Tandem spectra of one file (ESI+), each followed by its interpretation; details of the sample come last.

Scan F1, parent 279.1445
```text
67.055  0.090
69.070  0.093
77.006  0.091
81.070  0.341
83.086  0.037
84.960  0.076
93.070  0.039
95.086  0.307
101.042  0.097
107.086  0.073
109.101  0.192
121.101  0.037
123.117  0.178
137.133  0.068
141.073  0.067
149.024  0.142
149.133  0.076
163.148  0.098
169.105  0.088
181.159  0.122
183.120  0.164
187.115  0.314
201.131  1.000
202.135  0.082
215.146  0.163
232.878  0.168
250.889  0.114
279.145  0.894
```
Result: Candidate ion formulas, none certain: C13H27O2S2+ (80% of fragment height). The first would be C13H26O2S2 as [M+H]+. Assuming C13H27O2S2+: main product ions: 215.146 C12H23OS+, 201.131 C11H21OS+, 187.115 C10H19OS+, 183.120 C11H19S+, 181.159 C12H21O+, 169.105 C10H17S+, 163.148 C12H19+, 149.133 C11H17+, 141.073 C8H13S+, 137.133 C10H17+, 123.117 C9H15+, 109.101 C8H13+, 107.086 C8H11+, 101.042 C5H9S+, 95.086 C7H11+, 81.070 C6H9+, 77.006 C2H5OS+, 69.070 C5H9+, 67.055 C5H7+. It comes off at 134 s.

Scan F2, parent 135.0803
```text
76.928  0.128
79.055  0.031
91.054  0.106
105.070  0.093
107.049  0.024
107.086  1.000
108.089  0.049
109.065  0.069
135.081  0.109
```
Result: C9H11O+; most likely C9H10O as [M+H]+. No structure assigned. It comes off at 134 s.
Structure candidates for C9H10O [M+H]+, most likely first: 3,4-Dimethylbenzaldehyde, Cc1ccc(C=O)cc1C, p=15%; 2,4-Dimethylbenzaldehyde, Cc1ccc(C=O)c(C)c1, p=7%; 3,5-Dimethylbenzaldehyde, Cc1cc(C)cc(C=O)c1, p=4%; something else, p=74%
Peak formulas, by exact mass: m/z 91.054 C7H7+ (loss of C2H4O); m/z 105.070 C8H9+ (loss of CH2O); m/z 107.086 C8H11+ (loss of CO); m/z 109.065 C7H9O+ (loss of C2H2); m/z 135.081 C9H11O+ (precursor)

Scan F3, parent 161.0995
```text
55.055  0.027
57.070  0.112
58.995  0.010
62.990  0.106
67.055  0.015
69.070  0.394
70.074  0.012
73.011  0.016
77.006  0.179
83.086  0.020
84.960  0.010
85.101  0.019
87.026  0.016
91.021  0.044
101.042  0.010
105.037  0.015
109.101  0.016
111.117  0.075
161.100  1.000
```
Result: C8H17OS+; most likely C8H16OS as [M+H]+. No structure assigned. It comes off at 134 s.
Structure candidates for C8H16OS [M+H]+, most likely first: 1-sulfinyloctane, CCCCCCCC=S=O, p=22%; 3-butyl-1-oxido-2,3,4,5-tetrahydrothiophen-1-ium, CCCCC1CC[S+]([O-])C1, p=4%; 2,4,6-trimethylthiane 1-oxide, CC1CC(C)S(=O)C(C)C1, p=4%; something else, p=70%
Peak formulas, by exact mass: m/z 55.055 C4H7+ (loss of C4H10OS); m/z 57.070 C4H9+ (loss of C4H8OS); m/z 62.990 CH3OS+ (loss of C7H14); m/z 69.070 C5H9+ (loss of C3H8OS); m/z 73.011 C3H5S+ (loss of C5H12O); m/z 77.006 C2H5OS+ (loss of C6H12); m/z 83.086 C6H11+ (loss of C2H6OS); m/z 85.101 C6H13+ (loss of C2H4OS); m/z 87.026 C4H7S+ (loss of C4H10O); m/z 91.021 C3H7OS+ (loss of C5H10); m/z 109.101 C8H13+ (loss of H4OS); m/z 111.117 C8H15+ (loss of H2OS); m/z 161.100 C8H17OS+ (precursor)

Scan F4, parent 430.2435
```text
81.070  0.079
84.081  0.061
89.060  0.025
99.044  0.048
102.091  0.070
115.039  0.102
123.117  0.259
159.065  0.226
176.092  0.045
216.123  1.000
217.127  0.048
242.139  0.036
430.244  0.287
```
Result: Likely COC(=O)CCC(=O)OCCN1C(C)(C)CC(OC(=O)CCC(=O)OC)CC1(C)C (C21H35NO8, [M+H]+). It comes off at 135 s.
Structure candidates for C21H35NO8 [M+H]+, most likely first: COC(=O)CCC(=O)OCCN1C(C)(C)CC(OC(=O)CCC(=O)OC)CC1(C)C, p=78%; something else, p=22%
Peak formulas, by exact mass: m/z 81.070 C6H9+; m/z 84.081 C5H10N+ tetrahydropyridinium (piperidine type); m/z 99.044 C5H7O2+; m/z 102.091 C5H12NO+; m/z 115.039 C5H7O3+; m/z 123.117 C9H15+; m/z 159.065 C7H11O4+; m/z 176.092 C7H14NO4+; m/z 216.123 C10H18NO4+; m/z 430.244 C21H36NO8+ (precursor)

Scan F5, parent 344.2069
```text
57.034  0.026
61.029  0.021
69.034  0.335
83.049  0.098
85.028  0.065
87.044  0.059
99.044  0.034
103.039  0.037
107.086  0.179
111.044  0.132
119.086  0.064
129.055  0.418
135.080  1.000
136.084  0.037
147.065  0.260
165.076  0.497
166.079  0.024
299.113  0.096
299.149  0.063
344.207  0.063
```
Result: Ion formula probably C17H30NO6+. It comes off at 135 s.
Peak formulas, by exact mass: m/z 69.034 C4H5O+; m/z 83.049 C5H7O+; m/z 85.028 C4H5O2+; m/z 87.044 C4H7O2+; m/z 107.086 C8H11+; m/z 111.044 C6H7O2+; m/z 119.086 C9H11+; m/z 129.055 C6H9O3+; m/z 135.080 C9H11O+; m/z 147.065 C6H11O4+ (loss of C11H19NO2); m/z 165.076 C6H13O5+ (loss of C11H17NO); m/z 299.149 C15H23O6+ (loss of C2H7N); m/z 344.207 C17H30NO6+ (precursor)

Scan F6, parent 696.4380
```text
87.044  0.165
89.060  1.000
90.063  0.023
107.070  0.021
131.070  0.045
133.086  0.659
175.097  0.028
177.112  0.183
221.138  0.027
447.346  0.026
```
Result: Likely HO-PEG15-OH, OCCOCCOCCOCCOCCOCCOCCOCCOCCOCCOCCOCCOCCOCCOCCO (C30H62O16, [M+NH4]+). It comes off at 135 s.
Structure candidates for C30H62O16 [M+NH4]+, most likely first: HO-PEG15-OH, OCCOCCOCCOCCOCCOCCOCCOCCOCCOCCOCCOCCOCCOCCOCCO, p=89%; something else, p=11%
Peak formulas, by exact mass: m/z 87.044 C4H7O2+; m/z 89.060 C4H9O2+; m/z 131.070 C6H11O3+; m/z 133.086 C6H13O3+; m/z 177.112 C8H17O4+

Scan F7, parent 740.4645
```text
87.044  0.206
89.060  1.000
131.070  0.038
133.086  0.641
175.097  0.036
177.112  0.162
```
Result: Likely HO-PEG16-OH, OCCOCCOCCOCCOCCOCCOCCOCCOCCOCCOCCOCCOCCOCCOCCOCCO (C32H66O17, [M+NH4]+). It comes off at 138 s.
Structure candidates for C32H66O17 [M+NH4]+, most likely first: HO-PEG16-OH, OCCOCCOCCOCCOCCOCCOCCOCCOCCOCCOCCOCCOCCOCCOCCOCCO, p=84%; something else, p=16%
Peak formulas, by exact mass: m/z 87.044 C4H7O2+; m/z 89.060 C4H9O2+; m/z 133.086 C6H13O3+; m/z 177.112 C8H17O4+

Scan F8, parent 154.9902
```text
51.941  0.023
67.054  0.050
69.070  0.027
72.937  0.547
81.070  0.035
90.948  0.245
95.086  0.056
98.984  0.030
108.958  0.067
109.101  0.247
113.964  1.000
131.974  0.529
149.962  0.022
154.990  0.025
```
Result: Likely inorganic or metal-containing ion. It comes off at 139 s.

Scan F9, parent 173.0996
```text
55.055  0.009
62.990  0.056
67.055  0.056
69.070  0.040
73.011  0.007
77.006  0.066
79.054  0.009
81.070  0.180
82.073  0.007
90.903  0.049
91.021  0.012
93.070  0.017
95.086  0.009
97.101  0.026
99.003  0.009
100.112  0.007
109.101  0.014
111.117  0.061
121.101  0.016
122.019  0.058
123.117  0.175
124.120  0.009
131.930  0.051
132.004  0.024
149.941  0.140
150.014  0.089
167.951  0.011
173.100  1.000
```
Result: C9H17OS+; most likely C9H16OS as [M+H]+. No structure assigned. It comes off at 141 s.
Peak formulas, by exact mass: m/z 55.055 C4H7+ (loss of C5H10OS); m/z 62.990 CH3OS+ (loss of C8H14); m/z 67.055 C5H7+ (loss of C4H10OS); m/z 69.070 C5H9+ (loss of C4H8OS); m/z 73.011 C3H5S+ (loss of C6H12O); m/z 77.006 C2H5OS+ (loss of C7H12); m/z 79.054 C6H7+ (loss of C3H10OS); m/z 81.070 C6H9+ (loss of C3H8OS); m/z 91.021 C3H7OS+ (loss of C6H10); m/z 93.070 C7H9+ (loss of C2H8OS); m/z 95.086 C7H11+ (loss of C2H6OS); m/z 97.101 C7H13+ (loss of C2H4OS); m/z 109.101 C8H13+ (loss of CH4OS); m/z 111.117 C8H15+ (loss of CH2OS); m/z 121.101 C9H13+ (loss of H4OS); m/z 123.117 C9H15+ (loss of H2OS); m/z 173.100 C9H17OS+ (precursor)

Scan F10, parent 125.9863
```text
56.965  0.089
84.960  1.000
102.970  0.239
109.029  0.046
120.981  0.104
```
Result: Likely calcium adduct ion: CaC3H4NO2+. It comes off at 141 s.

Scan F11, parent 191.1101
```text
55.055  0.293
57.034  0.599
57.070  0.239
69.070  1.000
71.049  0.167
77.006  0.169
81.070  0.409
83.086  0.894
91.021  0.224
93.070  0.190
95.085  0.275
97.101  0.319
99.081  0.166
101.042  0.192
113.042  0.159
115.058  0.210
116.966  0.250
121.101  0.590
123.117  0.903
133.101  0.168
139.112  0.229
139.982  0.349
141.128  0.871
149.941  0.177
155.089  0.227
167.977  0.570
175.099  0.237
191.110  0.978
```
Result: Ion formula probably C9H19O2S+. It comes off at 141 s.
Peak formulas, by exact mass: m/z 55.055 C4H7+ (loss of C5H12O2S); m/z 57.034 C3H5O+ (loss of C6H14OS); m/z 57.070 C4H9+ (loss of C5H10O2S); m/z 69.070 C5H9+ (loss of C4H10O2S); m/z 71.049 C4H7O+ (loss of C5H12OS); m/z 77.006 C2H5OS+ (loss of C7H14O); m/z 81.070 C6H9+ (loss of C3H10O2S); m/z 83.086 C6H11+ (loss of C3H8O2S); m/z 91.021 C3H7OS+ (loss of C6H12O); m/z 93.070 C7H9+ (loss of C2H10O2S); m/z 95.085 C7H11+ (loss of C2H8O2S); m/z 97.101 C7H13+ (loss of C2H6O2S); m/z 99.081 C6H11O+ (loss of C3H8OS); m/z 101.042 C5H9S+ (loss of C4H10O2); m/z 113.042 C6H9S+ (loss of C3H10O2); m/z 115.058 C6H11S+ (loss of C3H8O2); m/z 121.101 C9H13+ (loss of H6O2S); m/z 123.117 C9H15+ (loss of H4O2S); m/z 139.112 C9H15O+ (loss of H4OS); m/z 141.128 C9H17O+ (loss of H2OS); m/z 155.089 C9H15S+ (loss of 2 H2O); m/z 191.110 C9H19O2S+ (precursor)

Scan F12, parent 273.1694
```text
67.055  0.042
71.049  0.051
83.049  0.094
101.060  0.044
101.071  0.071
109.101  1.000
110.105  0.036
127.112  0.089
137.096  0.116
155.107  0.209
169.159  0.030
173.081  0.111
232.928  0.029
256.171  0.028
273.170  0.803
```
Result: Ion formula probably C14H25O5+. It comes off at 142 s.
Peak formulas, by exact mass: m/z 67.055 C5H7+; m/z 71.049 C4H7O+; m/z 83.049 C5H7O+ (loss of C9H18O4); m/z 101.060 C5H9O2+ (loss of C9H16O3); m/z 109.101 C8H13+ (loss of C6H12O5); m/z 127.112 C8H15O+ (loss of C6H10O4); m/z 137.096 C9H13O+ (loss of C5H12O4); m/z 155.107 C9H15O2+ (loss of C5H10O3); m/z 173.081 C8H13O4+ (loss of C6H12O); m/z 273.170 C14H25O5+ (precursor)

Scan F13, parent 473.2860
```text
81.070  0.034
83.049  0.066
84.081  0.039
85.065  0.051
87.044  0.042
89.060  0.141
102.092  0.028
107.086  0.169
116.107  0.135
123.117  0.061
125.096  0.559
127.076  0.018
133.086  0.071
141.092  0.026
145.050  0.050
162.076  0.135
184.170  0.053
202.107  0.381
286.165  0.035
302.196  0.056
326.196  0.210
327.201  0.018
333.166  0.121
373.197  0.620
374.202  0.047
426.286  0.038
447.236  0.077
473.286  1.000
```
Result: Candidate ion formulas, none certain: C23H41N2O8+ (93% of fragment height). Assuming C23H41N2O8+: main product ions: 373.197 C17H29N2O7+, 333.166 C14H25N2O7+, 326.196 C17H28NO5+, 302.196 C15H28NO5+, 286.165 C14H24NO5+, 202.107 C9H16NO4+, 184.170 C11H22NO+, 162.076 C6H12NO4+, 145.050 C6H9O4+, 133.086 C6H13O3+, 125.096 C8H13O+, 123.117 C9H15+, 116.107 C6H14NO+, 107.086 C8H11+, 102.092 C5H12NO+, 89.060 C4H9O2+, 87.044 C4H7O2+, 85.065 C5H9O+, 84.081 C5H10N+, 83.049 C5H7O+, 81.070 C6H9+. It comes off at 143 s.

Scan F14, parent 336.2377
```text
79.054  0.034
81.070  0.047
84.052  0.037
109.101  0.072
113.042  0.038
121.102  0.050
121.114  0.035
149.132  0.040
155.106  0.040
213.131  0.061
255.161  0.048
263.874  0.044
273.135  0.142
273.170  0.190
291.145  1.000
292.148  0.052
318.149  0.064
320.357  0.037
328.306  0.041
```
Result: The ion is C16H34NO6+. A better scan would help confirm this. Much of the strong signal is not assigned to this ion. It comes off at 143 s.

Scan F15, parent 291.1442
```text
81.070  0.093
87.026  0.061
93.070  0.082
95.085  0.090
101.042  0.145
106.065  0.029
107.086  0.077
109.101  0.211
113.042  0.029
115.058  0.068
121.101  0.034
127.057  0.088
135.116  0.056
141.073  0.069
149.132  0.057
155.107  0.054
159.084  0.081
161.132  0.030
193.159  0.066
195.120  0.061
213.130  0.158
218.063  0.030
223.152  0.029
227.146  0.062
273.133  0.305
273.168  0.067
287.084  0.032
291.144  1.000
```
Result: C13H23O7+; most likely C13H22O7 as [M+H]+. No structure assigned. A better scan would help confirm this. It comes off at 143 s.
Structure candidates for C13H22O7 [M+H]+, most likely first: COC(=O)CC(C)OC(=O)CC(C)OC(=O)CC(C)O, p=14%; 3-[3-(4-hydroxybutanoyloxy)pentanoyloxy]butanoic acid, CCC(CC(=O)OC(C)CC(=O)O)OC(=O)CCCO, p=3%; something else, p=83%
Peak formulas, by exact mass: m/z 81.070 C6H9+; m/z 93.070 C7H9+ (loss of C6H14O7); m/z 95.085 C7H11+ (loss of C6H12O7); m/z 107.086 C8H11+ (loss of C5H12O7); m/z 109.101 C8H13+ (loss of C5H10O7); m/z 121.101 C9H13+ (loss of C4H10O7); m/z 135.116 C10H15+ (loss of C3H8O7); m/z 149.132 C11H17+ (loss of C2H6O7); m/z 155.107 C9H15O2+ (loss of C4H8O5); m/z 161.132 C12H17+ (loss of CH6O7); m/z 273.133 C13H21O6+ (loss of H2O); m/z 291.144 C13H23O7+ (precursor)

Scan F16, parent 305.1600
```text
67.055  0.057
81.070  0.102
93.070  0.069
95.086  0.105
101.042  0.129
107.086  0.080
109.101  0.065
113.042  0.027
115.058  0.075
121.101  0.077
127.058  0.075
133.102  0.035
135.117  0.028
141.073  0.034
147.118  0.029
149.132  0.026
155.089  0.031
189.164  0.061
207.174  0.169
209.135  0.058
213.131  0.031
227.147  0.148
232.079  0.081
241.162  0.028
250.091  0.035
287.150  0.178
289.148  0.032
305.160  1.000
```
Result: Ion formula probably C14H25O7+. This ion alone may not settle the call. It comes off at 150 s.

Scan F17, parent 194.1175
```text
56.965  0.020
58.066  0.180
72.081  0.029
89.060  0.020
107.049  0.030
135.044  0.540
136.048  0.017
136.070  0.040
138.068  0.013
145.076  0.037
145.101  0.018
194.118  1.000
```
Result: C11H16NO2+; most likely C11H16NO2 as [M]+. No structure assigned. It comes off at 150 s.
Structure candidates for C11H16NO2 [M]+, most likely first: (4-carboxyphenyl)methyl-trimethylazanium, C[N+](C)(C)Cc1ccc(C(=O)O)cc1, p=57%; (3-carboxyphenyl)methyl-trimethylazanium, C[N+](C)(C)Cc1cccc(C(=O)O)c1, p=6%; something else, p=37%
Peak formulas, by exact mass: m/z 58.066 C3H8N+ (loss of C8H8O2); m/z 72.081 C4H10N+ (loss of C7H6O2); m/z 107.049 C7H7O+ (loss of C4H9NO); m/z 135.044 C8H7O2+ (loss of C3H9N); m/z 194.118 C11H16NO2+ (precursor)

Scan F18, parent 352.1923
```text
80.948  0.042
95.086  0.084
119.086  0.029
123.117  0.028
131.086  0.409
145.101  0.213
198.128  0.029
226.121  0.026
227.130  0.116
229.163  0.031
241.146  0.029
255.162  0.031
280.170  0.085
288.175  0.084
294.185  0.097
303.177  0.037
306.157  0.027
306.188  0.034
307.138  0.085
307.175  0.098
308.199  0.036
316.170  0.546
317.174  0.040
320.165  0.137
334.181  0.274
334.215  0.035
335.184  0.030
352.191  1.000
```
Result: Precursor loses CH2O2 + H2O to 288.175. Candidate ion formulas, none certain: C22H26NO3+ (70% of fragment height). The first would be C22H25NO3 as [M+H]+. Assuming C22H26NO3+: main product ions: 334.181 C22H24NO2+, 320.165 C21H22NO2+, 316.170 C22H22NO+, 294.185 C20H24NO+, 288.175 C21H22N+, 280.170 C19H22NO+, 198.128 C14H16N+, 145.101 C11H13+, 131.086 C10H11+, 123.117 C9H15+, 119.086 C9H11+, 95.086 C7H11+. It comes off at 153 s.

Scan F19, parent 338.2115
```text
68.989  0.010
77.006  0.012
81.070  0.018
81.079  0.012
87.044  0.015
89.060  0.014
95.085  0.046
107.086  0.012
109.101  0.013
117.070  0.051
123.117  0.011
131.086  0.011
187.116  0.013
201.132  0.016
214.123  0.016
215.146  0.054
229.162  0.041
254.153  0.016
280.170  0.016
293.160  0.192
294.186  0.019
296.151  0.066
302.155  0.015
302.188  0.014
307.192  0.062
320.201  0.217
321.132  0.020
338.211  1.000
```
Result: Ion formula probably C22H28NO2+. It comes off at 153 s.
Peak formulas, by exact mass: m/z 81.070 C6H9+; m/z 87.044 C4H7O2+; m/z 95.085 C7H11+; m/z 107.086 C8H11+; m/z 109.101 C8H13+; m/z 117.070 C9H9+; m/z 123.117 C9H15+; m/z 131.086 C10H11+; m/z 214.123 C14H16NO+ (loss of C8H12O); m/z 254.153 C17H20NO+ (loss of C5H8O); m/z 280.170 C19H22NO+ (loss of C3H6O); m/z 294.186 C20H24NO+ (loss of C2H4O); m/z 307.192 C21H25NO+•; m/z 320.201 C22H26NO+ (loss of H2O); m/z 338.211 C22H28NO2+ (precursor)

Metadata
Source given for the study: environmental samples
Mass spectrometer: Q Exactive
Preparation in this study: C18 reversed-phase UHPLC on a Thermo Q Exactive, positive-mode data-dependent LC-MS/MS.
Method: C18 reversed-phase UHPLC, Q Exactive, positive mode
Study: EMP 500 Metabolomics
